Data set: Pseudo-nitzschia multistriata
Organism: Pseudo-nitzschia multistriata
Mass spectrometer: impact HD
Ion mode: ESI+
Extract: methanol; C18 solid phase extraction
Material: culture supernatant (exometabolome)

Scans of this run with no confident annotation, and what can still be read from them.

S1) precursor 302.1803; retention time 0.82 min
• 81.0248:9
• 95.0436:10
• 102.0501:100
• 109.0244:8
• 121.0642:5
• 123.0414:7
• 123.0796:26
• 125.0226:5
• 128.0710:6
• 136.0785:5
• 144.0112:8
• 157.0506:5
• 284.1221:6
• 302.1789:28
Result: Fragments with one fitting formula: 128.0710 C6H10NO2+. No formula scored well. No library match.

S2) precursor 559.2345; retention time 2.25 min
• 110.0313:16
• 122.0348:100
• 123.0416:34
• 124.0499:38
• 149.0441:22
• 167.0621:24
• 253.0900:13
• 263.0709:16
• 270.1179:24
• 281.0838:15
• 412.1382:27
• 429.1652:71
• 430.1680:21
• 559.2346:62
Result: Fragments with one fitting formula: 122.0348 C5H4N3O+. No formula scored well. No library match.

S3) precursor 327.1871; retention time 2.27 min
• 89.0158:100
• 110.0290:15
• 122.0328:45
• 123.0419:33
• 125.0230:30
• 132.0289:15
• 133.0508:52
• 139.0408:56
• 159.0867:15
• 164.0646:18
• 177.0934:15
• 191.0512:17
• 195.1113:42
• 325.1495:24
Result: Fragments with one fitting formula: 125.0230 C6H5O3+. No formula scored well. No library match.

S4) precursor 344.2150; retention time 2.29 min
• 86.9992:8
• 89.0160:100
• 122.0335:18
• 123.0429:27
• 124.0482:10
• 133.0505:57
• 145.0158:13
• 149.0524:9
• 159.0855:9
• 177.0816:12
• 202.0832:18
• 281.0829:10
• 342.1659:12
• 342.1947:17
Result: Fragments with one fitting formula: 133.0505 C6H5N4+. No formula scored well. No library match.

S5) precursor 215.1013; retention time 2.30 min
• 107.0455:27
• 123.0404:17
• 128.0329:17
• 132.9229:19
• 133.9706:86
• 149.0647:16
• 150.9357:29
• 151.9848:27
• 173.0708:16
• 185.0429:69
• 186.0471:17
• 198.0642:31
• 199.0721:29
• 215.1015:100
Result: No formula scored well. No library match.

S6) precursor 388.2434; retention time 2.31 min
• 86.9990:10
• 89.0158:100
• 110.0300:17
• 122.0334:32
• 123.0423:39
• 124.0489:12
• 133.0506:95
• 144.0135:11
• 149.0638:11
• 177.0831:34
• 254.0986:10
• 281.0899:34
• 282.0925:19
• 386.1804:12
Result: Fragments with one fitting formula: 133.0506 C6H5N4+. No formula scored well. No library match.

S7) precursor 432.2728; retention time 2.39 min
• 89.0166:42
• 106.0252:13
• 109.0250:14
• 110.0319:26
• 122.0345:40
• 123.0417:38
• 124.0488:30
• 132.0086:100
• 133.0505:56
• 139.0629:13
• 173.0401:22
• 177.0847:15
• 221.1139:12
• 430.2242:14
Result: Fragments with one fitting formula: 133.0505 C6H5N4+, 122.0345 C5H4N3O+. No formula scored well. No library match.

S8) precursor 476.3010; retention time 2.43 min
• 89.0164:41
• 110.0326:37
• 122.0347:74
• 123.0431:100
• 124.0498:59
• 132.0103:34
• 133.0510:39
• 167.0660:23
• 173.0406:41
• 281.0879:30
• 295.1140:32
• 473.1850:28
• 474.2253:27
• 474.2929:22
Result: Ion formula probably C27H42NO6+. A better scan would help confirm this.

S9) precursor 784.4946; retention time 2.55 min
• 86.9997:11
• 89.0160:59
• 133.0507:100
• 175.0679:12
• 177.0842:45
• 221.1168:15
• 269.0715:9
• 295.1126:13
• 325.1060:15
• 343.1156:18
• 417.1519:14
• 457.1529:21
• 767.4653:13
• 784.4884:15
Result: Precursor loses NH3 to 767.4653. Fragments with one fitting formula: 133.0507 C6H5N4+. No formula scored well. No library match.

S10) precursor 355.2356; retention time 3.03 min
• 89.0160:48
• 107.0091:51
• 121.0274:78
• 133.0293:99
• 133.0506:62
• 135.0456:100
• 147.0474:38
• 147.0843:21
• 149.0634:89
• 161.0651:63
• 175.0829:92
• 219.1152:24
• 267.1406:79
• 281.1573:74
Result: Fragments with one fitting formula: 133.0506 C6H5N4+. No formula scored well. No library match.

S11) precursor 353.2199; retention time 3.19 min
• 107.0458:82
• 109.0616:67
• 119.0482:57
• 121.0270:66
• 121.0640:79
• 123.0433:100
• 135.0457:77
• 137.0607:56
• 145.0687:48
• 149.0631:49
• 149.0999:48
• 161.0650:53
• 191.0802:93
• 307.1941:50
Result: No formula scored well. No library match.

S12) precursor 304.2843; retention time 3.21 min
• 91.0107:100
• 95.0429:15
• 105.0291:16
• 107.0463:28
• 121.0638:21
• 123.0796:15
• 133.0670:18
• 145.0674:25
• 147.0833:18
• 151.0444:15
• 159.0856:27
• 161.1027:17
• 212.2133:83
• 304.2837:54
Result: No formula scored well. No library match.

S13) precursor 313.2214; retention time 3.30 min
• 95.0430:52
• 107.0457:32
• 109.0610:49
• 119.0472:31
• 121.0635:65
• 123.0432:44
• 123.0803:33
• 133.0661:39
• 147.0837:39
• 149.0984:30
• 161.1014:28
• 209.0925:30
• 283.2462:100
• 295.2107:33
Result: Precursor loses H2O to 295.2107. No formula scored well. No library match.

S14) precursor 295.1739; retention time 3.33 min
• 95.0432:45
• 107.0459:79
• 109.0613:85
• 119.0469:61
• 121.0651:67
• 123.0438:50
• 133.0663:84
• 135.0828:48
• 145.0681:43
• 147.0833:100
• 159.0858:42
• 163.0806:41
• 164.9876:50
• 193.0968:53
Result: Fragments with one fitting formula: 121.0651 C8H9O+. No formula scored well. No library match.

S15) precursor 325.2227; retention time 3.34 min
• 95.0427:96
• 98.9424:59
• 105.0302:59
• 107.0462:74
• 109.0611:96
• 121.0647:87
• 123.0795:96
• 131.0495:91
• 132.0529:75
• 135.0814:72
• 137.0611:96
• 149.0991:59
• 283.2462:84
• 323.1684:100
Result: Fragments with one fitting formula: 121.0647 C8H9O+. No formula scored well. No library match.

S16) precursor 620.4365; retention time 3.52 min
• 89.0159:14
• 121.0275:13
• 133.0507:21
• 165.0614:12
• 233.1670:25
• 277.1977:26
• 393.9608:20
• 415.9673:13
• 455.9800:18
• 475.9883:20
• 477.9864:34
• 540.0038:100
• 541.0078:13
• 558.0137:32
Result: Ion formula probably C32H62NO10+. This spectrum alone may not be enough to confirm it. Much of the strong signal is not assigned to this ion.

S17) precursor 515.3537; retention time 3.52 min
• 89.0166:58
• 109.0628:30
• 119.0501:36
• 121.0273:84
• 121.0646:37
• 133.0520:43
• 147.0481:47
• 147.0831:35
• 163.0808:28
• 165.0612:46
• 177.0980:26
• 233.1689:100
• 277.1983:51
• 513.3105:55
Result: Fragments with one fitting formula: 121.0646 C8H9O+. No formula scored well. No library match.

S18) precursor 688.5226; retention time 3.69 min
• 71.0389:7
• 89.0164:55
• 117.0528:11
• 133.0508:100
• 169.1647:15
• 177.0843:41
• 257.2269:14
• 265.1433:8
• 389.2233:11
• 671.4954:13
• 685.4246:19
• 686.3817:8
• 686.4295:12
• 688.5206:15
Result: Precursor loses NH3 to 671.4954. Fragments with one fitting formula: 133.0508 C6H5N4+. No formula scored well. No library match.

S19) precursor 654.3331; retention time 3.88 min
• 147.0833:2
• 337.0106:12
• 393.0775:19
• 394.0813:3
• 469.1120:4
• 525.1766:26
• 526.1800:7
• 581.2411:100 C29H43O8P2+
• 582.2439:36
• 583.2497:6
• 637.3056:65 C33H51O8P2+
• 638.3097:24
• 639.3128:5
Result: Ion formula probably C33H54NO8P2+. This spectrum alone may not be enough to confirm it.
Ranked candidates for C33H50O8P2 [M+NH4]+: 34% CC(C)(C)c1ccc(OP2(=O)OCC3(CO2)COP(=O)(Oc2ccc(C(C)(C)C)cc2C(C)(C)C)OC3)c(C(C)(C)C)c1; 66% something else

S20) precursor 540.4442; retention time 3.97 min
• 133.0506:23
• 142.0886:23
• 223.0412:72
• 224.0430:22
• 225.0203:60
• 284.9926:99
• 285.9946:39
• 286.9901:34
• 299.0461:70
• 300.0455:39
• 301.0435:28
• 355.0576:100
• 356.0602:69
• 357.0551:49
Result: Fragments with one fitting formula: 133.0506 C6H5N4+. No formula scored well. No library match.

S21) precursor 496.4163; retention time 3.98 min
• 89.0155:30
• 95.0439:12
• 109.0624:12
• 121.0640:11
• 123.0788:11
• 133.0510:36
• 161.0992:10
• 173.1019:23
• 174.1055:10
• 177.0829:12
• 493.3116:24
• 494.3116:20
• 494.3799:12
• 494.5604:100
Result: Fragments with one fitting formula: 133.0510 C6H5N4+. No formula scored well. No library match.

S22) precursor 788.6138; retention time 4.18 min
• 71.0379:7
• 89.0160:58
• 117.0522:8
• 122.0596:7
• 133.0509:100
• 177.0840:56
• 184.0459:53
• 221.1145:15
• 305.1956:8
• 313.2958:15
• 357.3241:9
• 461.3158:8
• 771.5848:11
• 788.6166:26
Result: Precursor loses NH3 to 771.5848. Fragments with one fitting formula: 133.0509 C6H5N4+, 122.0596 C7H8NO+. No formula scored well. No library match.

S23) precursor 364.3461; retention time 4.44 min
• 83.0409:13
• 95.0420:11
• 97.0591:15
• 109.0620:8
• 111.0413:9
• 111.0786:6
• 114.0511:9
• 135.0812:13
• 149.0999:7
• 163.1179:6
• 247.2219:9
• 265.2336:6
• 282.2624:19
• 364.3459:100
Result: No formula scored well. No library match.

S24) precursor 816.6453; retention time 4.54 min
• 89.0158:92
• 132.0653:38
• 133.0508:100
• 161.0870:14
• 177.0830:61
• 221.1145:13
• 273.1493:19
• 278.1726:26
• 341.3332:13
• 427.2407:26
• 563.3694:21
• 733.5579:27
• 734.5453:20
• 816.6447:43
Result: Fragments with one fitting formula: 133.0508 C6H5N4+, 132.0653 C5H10NO3+. No formula scored well. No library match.

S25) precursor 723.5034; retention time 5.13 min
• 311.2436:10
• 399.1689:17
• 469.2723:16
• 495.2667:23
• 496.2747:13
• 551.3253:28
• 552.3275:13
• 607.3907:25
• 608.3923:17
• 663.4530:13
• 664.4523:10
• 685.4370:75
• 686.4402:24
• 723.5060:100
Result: Ion formula probably C39H72NaO10+. A better scan would help confirm this. Much of the strong signal is not assigned to this ion.

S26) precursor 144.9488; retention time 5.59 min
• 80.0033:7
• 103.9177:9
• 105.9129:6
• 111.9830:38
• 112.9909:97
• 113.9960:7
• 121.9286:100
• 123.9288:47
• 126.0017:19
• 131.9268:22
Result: Likely inorganic or metal-containing ion.

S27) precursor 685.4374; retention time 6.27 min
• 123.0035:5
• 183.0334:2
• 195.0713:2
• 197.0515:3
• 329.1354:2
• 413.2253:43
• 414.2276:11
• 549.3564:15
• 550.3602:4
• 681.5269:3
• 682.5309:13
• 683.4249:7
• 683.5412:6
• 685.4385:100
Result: Ion formula probably C42H63NaO4P+. Another ion of the same compound would help confirm this.

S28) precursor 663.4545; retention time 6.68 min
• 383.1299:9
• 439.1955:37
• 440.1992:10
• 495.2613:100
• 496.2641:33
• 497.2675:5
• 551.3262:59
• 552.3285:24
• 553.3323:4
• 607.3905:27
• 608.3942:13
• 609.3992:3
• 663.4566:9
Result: Ion formula C42H64O4P+; adduct and structure open. A better scan would help confirm this.

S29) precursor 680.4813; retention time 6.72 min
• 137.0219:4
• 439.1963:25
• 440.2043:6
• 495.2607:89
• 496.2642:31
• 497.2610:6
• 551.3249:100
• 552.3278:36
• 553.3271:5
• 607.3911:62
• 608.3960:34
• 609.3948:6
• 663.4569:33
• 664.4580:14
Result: Ion formula probably C42H67NO4P+. A better scan would help confirm this.
